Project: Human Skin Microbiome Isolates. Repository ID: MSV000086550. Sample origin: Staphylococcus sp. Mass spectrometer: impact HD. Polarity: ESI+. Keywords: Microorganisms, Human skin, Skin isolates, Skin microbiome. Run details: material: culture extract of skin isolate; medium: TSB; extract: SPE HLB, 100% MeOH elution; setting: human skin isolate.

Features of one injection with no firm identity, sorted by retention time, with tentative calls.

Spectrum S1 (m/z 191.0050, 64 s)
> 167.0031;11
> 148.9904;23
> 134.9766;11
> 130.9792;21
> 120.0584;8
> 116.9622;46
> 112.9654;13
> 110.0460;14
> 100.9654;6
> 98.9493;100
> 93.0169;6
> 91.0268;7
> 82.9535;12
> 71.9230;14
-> Reads as inorganic or metal-containing ion.

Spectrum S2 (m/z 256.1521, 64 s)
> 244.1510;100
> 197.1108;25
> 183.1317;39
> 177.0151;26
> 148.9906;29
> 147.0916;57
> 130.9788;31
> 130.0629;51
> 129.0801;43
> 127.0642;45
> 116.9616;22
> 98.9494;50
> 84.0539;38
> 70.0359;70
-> Small ions: 147.0916 C9H11N2+.

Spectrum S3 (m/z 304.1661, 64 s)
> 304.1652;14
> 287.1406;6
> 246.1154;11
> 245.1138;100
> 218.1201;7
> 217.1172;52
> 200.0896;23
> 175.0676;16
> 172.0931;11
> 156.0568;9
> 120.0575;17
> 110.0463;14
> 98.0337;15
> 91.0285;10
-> Likely magnesium adduct ion: MgC14H29O3Cl+.

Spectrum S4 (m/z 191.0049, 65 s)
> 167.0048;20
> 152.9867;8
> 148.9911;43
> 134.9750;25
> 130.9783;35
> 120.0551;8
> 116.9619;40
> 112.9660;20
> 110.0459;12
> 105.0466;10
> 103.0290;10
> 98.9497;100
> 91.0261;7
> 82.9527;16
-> Reads as inorganic or metal-containing ion.

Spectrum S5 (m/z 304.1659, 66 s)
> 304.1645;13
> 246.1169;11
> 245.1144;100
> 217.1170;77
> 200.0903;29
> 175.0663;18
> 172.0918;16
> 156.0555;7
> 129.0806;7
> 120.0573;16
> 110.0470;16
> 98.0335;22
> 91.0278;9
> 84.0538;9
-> Likely magnesium adduct ion: MgC14H29O3Cl+.

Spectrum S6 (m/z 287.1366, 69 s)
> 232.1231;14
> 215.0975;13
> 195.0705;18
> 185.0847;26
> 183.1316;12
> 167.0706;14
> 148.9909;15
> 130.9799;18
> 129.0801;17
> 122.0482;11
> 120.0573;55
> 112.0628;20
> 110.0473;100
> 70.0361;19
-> Small ions: 167.0706 C9H11O3+.

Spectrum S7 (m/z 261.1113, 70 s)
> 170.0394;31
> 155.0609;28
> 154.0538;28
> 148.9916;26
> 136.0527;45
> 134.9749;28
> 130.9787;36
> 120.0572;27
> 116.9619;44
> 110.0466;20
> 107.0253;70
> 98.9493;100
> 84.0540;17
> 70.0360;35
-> Small ions: 155.0609 C10H7N2+.

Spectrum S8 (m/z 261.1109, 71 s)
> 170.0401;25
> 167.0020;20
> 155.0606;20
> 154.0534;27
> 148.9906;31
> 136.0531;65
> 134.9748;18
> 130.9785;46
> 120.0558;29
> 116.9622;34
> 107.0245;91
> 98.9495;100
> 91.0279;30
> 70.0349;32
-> Small ions: 155.0606 C10H7N2+.

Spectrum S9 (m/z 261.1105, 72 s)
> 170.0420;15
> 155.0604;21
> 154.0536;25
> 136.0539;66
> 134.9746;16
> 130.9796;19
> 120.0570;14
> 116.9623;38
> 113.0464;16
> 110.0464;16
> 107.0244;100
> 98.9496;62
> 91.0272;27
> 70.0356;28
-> Unknown.

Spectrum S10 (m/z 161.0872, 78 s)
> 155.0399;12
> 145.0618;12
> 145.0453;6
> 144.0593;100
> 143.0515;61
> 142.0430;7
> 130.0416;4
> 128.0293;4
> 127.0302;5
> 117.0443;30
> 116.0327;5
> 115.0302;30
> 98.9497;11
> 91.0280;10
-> Precursor loses NH3 to 144.0593.

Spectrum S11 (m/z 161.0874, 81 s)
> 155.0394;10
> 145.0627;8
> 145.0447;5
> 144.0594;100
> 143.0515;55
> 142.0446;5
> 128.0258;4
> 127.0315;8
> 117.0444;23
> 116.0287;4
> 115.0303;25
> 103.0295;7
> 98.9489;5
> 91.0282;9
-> Precursor loses NH3 to 144.0594.

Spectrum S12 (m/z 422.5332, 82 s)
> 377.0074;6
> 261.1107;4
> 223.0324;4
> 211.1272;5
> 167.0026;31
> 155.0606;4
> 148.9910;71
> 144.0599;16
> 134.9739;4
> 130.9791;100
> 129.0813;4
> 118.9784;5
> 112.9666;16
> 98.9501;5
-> Reads as inorganic or metal-containing ion.

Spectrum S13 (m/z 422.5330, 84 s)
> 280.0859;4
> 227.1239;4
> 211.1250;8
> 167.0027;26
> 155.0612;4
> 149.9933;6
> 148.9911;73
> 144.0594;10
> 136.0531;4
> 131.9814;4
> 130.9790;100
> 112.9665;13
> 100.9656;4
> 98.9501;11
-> Reads as inorganic or metal-containing ion.

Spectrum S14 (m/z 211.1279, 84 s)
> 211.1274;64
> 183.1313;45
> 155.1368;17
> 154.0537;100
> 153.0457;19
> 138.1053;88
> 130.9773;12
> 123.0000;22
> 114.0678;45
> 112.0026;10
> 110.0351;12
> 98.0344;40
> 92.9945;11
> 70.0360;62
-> Small ions: 98.0344 C3H4N3O+.

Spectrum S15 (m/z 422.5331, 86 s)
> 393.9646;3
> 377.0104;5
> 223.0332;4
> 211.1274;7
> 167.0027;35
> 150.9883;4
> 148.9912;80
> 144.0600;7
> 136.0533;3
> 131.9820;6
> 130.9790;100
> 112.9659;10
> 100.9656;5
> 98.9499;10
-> Reads as inorganic or metal-containing ion.

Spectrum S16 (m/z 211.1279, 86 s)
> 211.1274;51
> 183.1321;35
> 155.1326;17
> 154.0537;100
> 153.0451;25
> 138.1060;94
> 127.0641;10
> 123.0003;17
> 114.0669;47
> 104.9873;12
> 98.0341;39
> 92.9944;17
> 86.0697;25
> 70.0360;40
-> Precursor loses CO to 183.1321.

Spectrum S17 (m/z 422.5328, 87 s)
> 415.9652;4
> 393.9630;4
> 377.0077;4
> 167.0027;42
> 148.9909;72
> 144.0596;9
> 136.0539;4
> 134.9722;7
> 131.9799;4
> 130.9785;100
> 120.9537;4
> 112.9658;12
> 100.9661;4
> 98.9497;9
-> Reads as inorganic or metal-containing ion.

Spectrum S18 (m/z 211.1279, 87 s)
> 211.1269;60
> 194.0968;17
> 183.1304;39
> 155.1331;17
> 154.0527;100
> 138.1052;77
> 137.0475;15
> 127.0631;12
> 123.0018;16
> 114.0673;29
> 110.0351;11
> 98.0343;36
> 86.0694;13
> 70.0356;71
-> Unknown.

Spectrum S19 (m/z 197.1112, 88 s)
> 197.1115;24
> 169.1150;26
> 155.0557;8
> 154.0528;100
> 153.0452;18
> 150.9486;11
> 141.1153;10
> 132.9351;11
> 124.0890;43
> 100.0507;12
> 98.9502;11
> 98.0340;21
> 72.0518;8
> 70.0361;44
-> Precursor loses CO to 169.1150. Small ions: 100.0507 C3H6N3O+.

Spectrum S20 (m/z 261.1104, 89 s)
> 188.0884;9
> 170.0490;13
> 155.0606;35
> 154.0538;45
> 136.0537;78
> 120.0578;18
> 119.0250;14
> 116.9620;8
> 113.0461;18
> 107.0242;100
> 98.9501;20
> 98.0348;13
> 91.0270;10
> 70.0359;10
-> Small ions: 155.0606 C10H7N2+, 98.0348 C3H4N3O+.

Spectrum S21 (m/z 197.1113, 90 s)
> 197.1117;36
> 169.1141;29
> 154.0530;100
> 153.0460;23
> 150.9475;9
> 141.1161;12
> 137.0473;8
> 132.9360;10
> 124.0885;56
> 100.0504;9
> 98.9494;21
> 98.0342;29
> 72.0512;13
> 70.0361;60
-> Small ions: 100.0504 C3H6N3O+.

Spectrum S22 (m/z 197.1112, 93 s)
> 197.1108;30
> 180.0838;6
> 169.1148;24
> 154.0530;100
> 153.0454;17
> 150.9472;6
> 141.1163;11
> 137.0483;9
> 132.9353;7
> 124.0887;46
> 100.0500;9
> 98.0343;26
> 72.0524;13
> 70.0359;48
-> Precursor loses CO to 169.1148. Small ions: 100.0500 C3H6N3O+.

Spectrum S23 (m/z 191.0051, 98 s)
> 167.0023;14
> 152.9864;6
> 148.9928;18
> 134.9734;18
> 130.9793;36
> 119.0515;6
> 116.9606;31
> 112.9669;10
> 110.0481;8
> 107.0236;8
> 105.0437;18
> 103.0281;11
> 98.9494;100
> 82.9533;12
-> Reads as inorganic or metal-containing ion.

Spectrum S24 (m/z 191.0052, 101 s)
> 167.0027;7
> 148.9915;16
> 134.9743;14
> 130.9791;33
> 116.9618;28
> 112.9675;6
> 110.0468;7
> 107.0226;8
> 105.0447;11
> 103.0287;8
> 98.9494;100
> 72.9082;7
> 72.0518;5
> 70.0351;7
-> Reads as inorganic or metal-containing ion.

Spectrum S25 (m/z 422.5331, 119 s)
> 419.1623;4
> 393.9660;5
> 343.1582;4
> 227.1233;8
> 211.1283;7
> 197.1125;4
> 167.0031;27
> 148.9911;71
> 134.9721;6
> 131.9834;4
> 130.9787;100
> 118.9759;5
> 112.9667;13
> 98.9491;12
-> Reads as inorganic or metal-containing ion.

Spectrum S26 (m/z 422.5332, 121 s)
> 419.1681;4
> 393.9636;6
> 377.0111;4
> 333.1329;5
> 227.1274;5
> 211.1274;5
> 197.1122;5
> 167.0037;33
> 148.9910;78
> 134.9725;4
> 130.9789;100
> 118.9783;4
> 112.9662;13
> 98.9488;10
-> Reads as inorganic or metal-containing ion.

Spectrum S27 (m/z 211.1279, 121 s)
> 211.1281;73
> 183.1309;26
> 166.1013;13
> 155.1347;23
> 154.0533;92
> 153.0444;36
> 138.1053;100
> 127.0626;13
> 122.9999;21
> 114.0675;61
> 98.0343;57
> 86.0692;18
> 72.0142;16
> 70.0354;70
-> Unassigned.

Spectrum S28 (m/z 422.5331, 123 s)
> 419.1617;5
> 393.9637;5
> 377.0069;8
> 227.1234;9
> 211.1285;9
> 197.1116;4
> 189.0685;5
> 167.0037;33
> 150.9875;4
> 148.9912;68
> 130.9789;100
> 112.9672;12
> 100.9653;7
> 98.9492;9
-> Reads as inorganic or metal-containing ion.

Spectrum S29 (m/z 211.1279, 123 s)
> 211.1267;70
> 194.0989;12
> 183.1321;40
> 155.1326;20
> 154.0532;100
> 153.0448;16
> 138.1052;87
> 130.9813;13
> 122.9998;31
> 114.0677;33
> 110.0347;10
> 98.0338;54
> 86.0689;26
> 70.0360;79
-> Precursor loses CO to 183.1321.
